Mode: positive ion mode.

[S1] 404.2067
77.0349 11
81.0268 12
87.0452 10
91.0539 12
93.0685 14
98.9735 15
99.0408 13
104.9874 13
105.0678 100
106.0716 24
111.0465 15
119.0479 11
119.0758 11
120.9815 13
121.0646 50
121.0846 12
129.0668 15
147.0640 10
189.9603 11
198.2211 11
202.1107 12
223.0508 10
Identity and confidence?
Best ion formula, uncertain: C22H30NO6+. Another ion of the same compound would help confirm this. Some main peaks are unassigned, so the spectrum may be mixed. It comes off at 336 s.

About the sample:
Species named by the depositors: Homo sapiens
MS platform: maXis
Preparation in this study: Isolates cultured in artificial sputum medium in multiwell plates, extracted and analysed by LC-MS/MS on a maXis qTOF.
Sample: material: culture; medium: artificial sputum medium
Data set: CF Strains ASM Media
